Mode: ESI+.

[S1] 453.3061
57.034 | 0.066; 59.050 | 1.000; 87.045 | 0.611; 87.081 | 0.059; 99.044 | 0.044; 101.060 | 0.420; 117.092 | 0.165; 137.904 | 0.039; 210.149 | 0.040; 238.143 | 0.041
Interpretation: Ion formula probably C22H45O9+. Confidence 0.54. tR 4.5 min.
Ranked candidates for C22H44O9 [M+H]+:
- 13% CC(O)COC(C)COC(C)COC(C)COC(C)COC(C)COC(C)COC=O (in silico)
- 87% none of these
Annotated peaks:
- m/z 57.034 C3H5O+
- m/z 59.050 C3H7O+
- m/z 87.045 C4H7O2+
- m/z 87.081 C5H11O+
- m/z 99.044 C5H7O2+
- m/z 101.060 C5H9O2+
- m/z 117.092 C6H13O2+

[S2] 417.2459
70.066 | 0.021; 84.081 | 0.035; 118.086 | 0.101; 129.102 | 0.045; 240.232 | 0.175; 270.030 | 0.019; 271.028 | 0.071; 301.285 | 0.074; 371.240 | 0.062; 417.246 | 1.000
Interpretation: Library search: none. Formula: undetermined. Low-mass fragments fit 118.086 C5H12NO2+, 84.081 C5H10N+, 70.066 C4H8N+. Possible markers: 84.081 (lysine or pipecolate immonium). tR 1.9 min.

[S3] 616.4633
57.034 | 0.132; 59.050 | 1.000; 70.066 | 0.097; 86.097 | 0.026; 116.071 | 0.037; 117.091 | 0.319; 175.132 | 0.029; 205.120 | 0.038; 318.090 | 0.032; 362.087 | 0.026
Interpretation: [M+NH4]+ of C30H62O11; best candidate, uncertain: PPG (10), CC(O)COC(C)COC(C)COC(C)COC(C)COC(C)COC(C)COC(C)COC(C)COC(C)CO. Confidence 0.57. tR 2.0 min.
Ranked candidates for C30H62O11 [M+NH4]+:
- 57% PPG (10), CC(O)COC(C)COC(C)COC(C)COC(C)COC(C)COC(C)COC(C)COC(C)COC(C)CO
- 6% CC(O)COC(C)COC(C)COC(C)COC(C)COCC(C)OCC(C)OCC(C)OCC(C)OCC(C)O
- 37% none of these
Annotated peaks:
- m/z 57.034 C3H5O+
- m/z 59.050 C3H7O+
- m/z 117.091 C6H13O2+

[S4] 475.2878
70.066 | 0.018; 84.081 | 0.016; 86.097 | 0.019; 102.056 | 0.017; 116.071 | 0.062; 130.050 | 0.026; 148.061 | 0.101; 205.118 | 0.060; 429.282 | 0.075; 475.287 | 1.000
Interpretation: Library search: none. Formula: undetermined. Low-mass fragments fit 148.061 C5H10NO4+, 130.050 C5H8NO3+, 116.071 C5H10NO2+, 102.056 C4H8NO2+, 86.097 C5H12N+, 84.081 C5H10N+. Possible markers: 86.097 (leucine or isoleucine immonium), 84.081 (lysine or pipecolate immonium). tR 2.3 min.

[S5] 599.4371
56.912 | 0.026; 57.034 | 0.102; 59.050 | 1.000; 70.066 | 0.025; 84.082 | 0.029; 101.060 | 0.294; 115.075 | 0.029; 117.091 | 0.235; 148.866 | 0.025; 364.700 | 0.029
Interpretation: [M+H]+ of C30H62O11; a weak lead is CC(O)COC(C)COC(C)COC(C)COC(C)COCC(C)OCC(C)OCC(C)OCC(C)OCC(C)O or something close to it. Confidence 0.52. tR 3.0 min.
Ranked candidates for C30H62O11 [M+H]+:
- 30% PPG (10), CC(O)COC(C)COC(C)COC(C)COC(C)COC(C)COC(C)COC(C)COC(C)COC(C)CO
- 13% CC(O)COC(C)COC(C)COC(C)COC(C)COCC(C)OCC(C)OCC(C)OCC(C)OCC(C)O
- 57% none of these
Annotated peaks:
- m/z 57.034 C3H5O+
- m/z 59.050 C3H7O+
- m/z 101.060 C5H9O2+
- m/z 117.091 C6H13O2+

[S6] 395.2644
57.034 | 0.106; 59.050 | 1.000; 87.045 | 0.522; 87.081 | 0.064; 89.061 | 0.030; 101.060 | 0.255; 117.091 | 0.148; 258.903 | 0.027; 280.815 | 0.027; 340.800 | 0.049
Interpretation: Likely formula C19H38O8 ([M+H]+, ion C19H39O8+). Confidence 0.73. tR 5.2 min.
Annotated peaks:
- m/z 57.034 C3H5O+
- m/z 59.050 C3H7O+
- m/z 87.045 C4H7O2+
- m/z 87.081 C5H11O+
- m/z 101.060 C5H9O2+
- m/z 117.091 C6H13O2+

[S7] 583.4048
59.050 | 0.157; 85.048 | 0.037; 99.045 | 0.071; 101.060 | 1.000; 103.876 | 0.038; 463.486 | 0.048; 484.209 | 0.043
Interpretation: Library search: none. Formula candidates: C29H59O11+ (score 0.49, explains 51%). Low-mass fragments fit 101.060 C5H9O2+, 99.045 C5H7O2+. tR 5.0 min.

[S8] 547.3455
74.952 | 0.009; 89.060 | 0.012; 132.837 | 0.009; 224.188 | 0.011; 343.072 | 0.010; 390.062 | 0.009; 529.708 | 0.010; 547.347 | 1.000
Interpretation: Ion formula probably C26H52NaO10+. This ion alone may not settle the call. tR 4.2 min.

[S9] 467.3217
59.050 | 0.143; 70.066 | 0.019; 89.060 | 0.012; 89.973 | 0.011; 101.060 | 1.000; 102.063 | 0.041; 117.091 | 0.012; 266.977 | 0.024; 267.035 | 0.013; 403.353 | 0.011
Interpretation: Ion formula probably C23H47O9+. Confidence 0.52. tR 3.3 min.
Ranked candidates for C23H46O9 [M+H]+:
- 11% CC(=O)OC(C)COC(C)COC(C)COC(C)COC(C)COC(C)COC(C)CO (in silico)
- 89% none of these
Annotated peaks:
- m/z 59.050 C3H7O+
- m/z 101.060 C5H9O2+

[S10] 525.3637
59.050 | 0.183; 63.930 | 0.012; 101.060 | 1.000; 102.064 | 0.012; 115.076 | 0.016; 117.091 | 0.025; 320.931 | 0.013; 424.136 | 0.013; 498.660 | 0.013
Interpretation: Ion formula probably C26H53O10+. Confidence 0.90. tR 5.2 min.
Annotated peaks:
- m/z 59.050 C3H7O+
- m/z 101.060 C5H9O2+

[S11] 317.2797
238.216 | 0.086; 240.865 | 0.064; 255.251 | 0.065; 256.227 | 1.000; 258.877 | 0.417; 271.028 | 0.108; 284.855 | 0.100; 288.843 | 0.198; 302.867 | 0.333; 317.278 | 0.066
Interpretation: Ion formula probably C17H37N2O3+. tR 4.3 min.

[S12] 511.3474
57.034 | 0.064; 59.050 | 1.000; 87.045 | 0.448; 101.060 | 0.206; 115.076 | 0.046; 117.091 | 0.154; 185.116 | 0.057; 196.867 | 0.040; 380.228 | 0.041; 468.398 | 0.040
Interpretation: Likely formula C25H50O10 ([M+H]+, ion C25H51O10+). Confidence 0.86. tR 5.1 min.
Annotated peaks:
- m/z 57.034 C3H5O+
- m/z 59.050 C3H7O+
- m/z 87.045 C4H7O2+
- m/z 101.060 C5H9O2+
- m/z 115.076 C6H11O2+
- m/z 117.091 C6H13O2+

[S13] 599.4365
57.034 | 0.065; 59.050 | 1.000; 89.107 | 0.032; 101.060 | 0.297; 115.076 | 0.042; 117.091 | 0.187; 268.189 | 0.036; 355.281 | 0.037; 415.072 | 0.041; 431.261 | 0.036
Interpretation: [M+H]+ of C30H62O11; a weak lead is CC(O)COC(C)COC(C)COC(C)COC(C)COCC(C)OCC(C)OCC(C)OCC(C)OCC(C)O or something close to it. Confidence 0.52. tR 2.1 min.
Ranked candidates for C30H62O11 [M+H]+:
- 30% PPG (10), CC(O)COC(C)COC(C)COC(C)COC(C)COC(C)COC(C)COC(C)COC(C)COC(C)CO
- 13% CC(O)COC(C)COC(C)COC(C)COC(C)COCC(C)OCC(C)OCC(C)OCC(C)OCC(C)O
- 57% none of these
Annotated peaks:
- m/z 57.034 C3H5O+
- m/z 59.050 C3H7O+
- m/z 101.060 C5H9O2+
- m/z 115.076 C6H11O2+
- m/z 117.091 C6H13O2+

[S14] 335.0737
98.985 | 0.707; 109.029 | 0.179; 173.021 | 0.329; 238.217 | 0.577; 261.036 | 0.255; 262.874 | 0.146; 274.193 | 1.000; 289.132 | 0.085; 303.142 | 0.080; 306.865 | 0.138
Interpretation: Likely formula C9H19O11P ([M+H]+, ion C9H20O11P+). Some main peaks are unassigned, so the spectrum may be mixed. tR 3.5 min.

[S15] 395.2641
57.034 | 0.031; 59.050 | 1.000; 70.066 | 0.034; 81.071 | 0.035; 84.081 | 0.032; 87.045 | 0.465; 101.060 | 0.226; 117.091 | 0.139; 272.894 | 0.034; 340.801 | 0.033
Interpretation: Likely formula C19H38O8 ([M+H]+, ion C19H39O8+). Confidence 0.72. tR 4.1 min.
Annotated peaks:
- m/z 59.050 C3H7O+
- m/z 87.045 C4H7O2+
- m/z 101.060 C5H9O2+
- m/z 117.091 C6H13O2+

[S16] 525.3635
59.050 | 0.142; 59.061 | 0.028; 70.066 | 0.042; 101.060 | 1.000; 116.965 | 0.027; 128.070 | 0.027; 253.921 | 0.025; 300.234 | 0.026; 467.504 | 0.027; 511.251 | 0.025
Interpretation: Ion formula probably C26H53O10+. Confidence 0.90. tR 2.3 min.
Annotated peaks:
- m/z 59.050 C3H7O+
- m/z 101.060 C5H9O2+

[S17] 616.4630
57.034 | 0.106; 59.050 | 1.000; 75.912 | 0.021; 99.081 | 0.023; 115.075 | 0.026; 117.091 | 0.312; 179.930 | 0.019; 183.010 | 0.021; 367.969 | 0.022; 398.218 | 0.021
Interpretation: [M+NH4]+ of C30H62O11; best candidate, uncertain: PPG (10), CC(O)COC(C)COC(C)COC(C)COC(C)COC(C)COC(C)COC(C)COC(C)COC(C)CO. Confidence 0.58. tR 4.3 min.
Ranked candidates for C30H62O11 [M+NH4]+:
- 58% PPG (10), CC(O)COC(C)COC(C)COC(C)COC(C)COC(C)COC(C)COC(C)COC(C)COC(C)CO
- 6% CC(O)COC(C)COC(C)COC(C)COC(C)COCC(C)OCC(C)OCC(C)OCC(C)OCC(C)O
- 36% none of these
Annotated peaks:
- m/z 57.034 C3H5O+
- m/z 59.050 C3H7O+
- m/z 117.091 C6H13O2+

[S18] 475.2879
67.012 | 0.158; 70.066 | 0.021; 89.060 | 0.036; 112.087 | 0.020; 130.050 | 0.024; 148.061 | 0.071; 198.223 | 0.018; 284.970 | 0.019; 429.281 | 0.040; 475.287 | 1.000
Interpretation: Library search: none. Formula: undetermined. Low-mass fragments fit 130.050 C5H8NO3+, 112.087 C5H10N3+, 89.060 C4H9O2+, 70.066 C4H8N+. Possible markers: 89.060 (polyethylene glycol unit). tR 3.9 min.

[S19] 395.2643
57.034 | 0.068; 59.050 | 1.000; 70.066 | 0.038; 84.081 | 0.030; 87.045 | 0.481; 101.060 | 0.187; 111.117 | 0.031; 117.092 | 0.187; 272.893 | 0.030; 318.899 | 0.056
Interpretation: Ion formula probably C19H39O8+. Confidence 0.79. tR 3.4 min.
Annotated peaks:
- m/z 57.034 C3H5O+
- m/z 59.050 C3H7O+
- m/z 87.045 C4H7O2+
- m/z 101.060 C5H9O2+
- m/z 117.092 C6H13O2+

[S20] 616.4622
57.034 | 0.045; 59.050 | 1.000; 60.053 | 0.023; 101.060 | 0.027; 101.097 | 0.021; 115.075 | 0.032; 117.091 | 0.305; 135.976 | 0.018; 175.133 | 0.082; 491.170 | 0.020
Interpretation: [M+NH4]+ of C30H62O11; best candidate, uncertain: PPG (10), CC(O)COC(C)COC(C)COC(C)COC(C)COC(C)COC(C)COC(C)COC(C)COC(C)CO. Likely class: Organooxygen compounds. Confidence 0.58. tR 3.6 min.
Ranked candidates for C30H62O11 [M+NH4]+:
- 58% PPG (10), CC(O)COC(C)COC(C)COC(C)COC(C)COC(C)COC(C)COC(C)COC(C)COC(C)CO
- 6% CC(O)COC(C)COC(C)COC(C)COC(C)COCC(C)OCC(C)OCC(C)OCC(C)OCC(C)O
- 36% none of these
Annotated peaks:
- m/z 57.034 C3H5O+
- m/z 59.050 C3H7O+
- m/z 117.091 C6H13O2+
- m/z 175.133 C9H19O3+

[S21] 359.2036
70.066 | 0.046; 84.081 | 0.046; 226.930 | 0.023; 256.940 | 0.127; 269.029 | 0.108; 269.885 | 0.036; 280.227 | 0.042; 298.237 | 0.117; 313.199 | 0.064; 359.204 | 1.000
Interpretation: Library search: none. Formula: undetermined. Losses from the precursor: CH2O2 to 313.199. Low-mass fragments fit 84.081 C5H10N+, 70.066 C4H8N+. Possible markers: 84.081 (lysine or pipecolate immonium), 70.066 (proline immonium). tR 1.9 min.

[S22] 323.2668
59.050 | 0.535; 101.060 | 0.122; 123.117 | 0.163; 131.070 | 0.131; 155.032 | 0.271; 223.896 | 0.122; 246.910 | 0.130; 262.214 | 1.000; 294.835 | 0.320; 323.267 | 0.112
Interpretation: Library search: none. Formula: undetermined. Low-mass fragments fit 123.117 C9H15+, 101.060 C5H9O2+. tR 3.3 min.

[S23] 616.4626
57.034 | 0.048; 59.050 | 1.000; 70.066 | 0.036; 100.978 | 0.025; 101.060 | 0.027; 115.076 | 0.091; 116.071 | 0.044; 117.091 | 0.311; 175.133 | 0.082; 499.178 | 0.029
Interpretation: [M+NH4]+ of C30H62O11; best candidate, uncertain: PPG (10), CC(O)COC(C)COC(C)COC(C)COC(C)COC(C)COC(C)COC(C)COC(C)COC(C)CO. Confidence 0.57. tR 2.5 min.
Ranked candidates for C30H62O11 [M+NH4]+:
- 57% PPG (10), CC(O)COC(C)COC(C)COC(C)COC(C)COC(C)COC(C)COC(C)COC(C)COC(C)CO
- 6% CC(O)COC(C)COC(C)COC(C)COC(C)COCC(C)OCC(C)OCC(C)OCC(C)OCC(C)O
- 37% none of these
Annotated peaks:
- m/z 57.034 C3H5O+
- m/z 59.050 C3H7O+
- m/z 115.076 C6H11O2+
- m/z 117.091 C6H13O2+
- m/z 175.133 C9H19O3+

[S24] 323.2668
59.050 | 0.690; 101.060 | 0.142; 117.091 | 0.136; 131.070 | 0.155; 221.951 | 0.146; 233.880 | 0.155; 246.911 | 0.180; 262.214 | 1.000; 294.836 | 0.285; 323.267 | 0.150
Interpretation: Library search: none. Formula: undetermined. Low-mass fragments fit 117.091 C6H13O2+, 101.060 C5H9O2+. tR 2.9 min.

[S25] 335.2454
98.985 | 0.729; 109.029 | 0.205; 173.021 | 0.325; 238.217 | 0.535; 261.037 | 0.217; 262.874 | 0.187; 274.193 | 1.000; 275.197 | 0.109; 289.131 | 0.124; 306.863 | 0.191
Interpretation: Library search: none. Formula: undetermined. Low-mass fragments fit 109.029 C6H5O2+. tR 3.7 min.

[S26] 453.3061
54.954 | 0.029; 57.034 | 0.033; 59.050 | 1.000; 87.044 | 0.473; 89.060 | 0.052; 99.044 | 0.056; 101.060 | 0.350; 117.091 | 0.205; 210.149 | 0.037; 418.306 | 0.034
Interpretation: Ion formula probably C22H45O9+. Confidence 0.54. tR 4.8 min.
Ranked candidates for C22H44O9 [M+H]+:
- 13% CC(O)COC(C)COC(C)COC(C)COC(C)COC(C)COC(C)COC=O (in silico)
- 87% none of these
Annotated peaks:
- m/z 59.050 C3H7O+
- m/z 87.044 C4H7O2+
- m/z 89.060 C4H9O2+
- m/z 99.044 C5H7O2+
- m/z 101.060 C5H9O2+
- m/z 117.091 C6H13O2+

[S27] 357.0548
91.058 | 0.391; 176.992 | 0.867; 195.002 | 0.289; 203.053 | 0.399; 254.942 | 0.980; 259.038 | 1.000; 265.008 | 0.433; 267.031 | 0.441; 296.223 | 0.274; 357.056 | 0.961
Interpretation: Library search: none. Formula: undetermined. Losses from the precursor: C6H10O5 to 195.002, C6H12O6 to 176.992. tR 1.6 min.

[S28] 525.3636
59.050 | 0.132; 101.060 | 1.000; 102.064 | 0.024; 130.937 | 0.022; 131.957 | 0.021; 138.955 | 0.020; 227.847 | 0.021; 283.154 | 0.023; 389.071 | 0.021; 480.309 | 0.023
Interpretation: Ion formula probably C26H53O10+. Confidence 0.90. tR 4.2 min.
Annotated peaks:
- m/z 59.050 C3H7O+
- m/z 101.060 C5H9O2+

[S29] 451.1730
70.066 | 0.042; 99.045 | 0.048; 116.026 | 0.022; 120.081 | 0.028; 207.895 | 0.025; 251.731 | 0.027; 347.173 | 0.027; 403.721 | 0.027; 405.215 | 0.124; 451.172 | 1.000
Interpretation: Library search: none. Formula: undetermined. Low-mass fragments fit 120.081 C8H10N+, 99.045 C5H7O2+, 70.066 C4H8N+. Possible markers: 120.081 (phenylalanine immonium), 70.066 (proline immonium). tR 3.0 min.

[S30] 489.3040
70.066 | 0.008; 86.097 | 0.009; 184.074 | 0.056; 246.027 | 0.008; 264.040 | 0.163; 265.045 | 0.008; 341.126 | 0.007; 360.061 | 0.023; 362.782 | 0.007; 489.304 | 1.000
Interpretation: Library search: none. Formula: undetermined. Low-mass fragments fit 86.097 C5H12N+, 70.066 C4H8N+. tR 2.7 min.

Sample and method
Source: Bathymodiolus brooksi
Instrument: Q Exactive
Preparation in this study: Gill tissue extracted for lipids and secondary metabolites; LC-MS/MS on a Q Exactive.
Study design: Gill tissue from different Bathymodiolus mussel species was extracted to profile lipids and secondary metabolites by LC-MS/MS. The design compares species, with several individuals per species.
Run details: material: gill tissue
Data set: Bathymodiolus comp
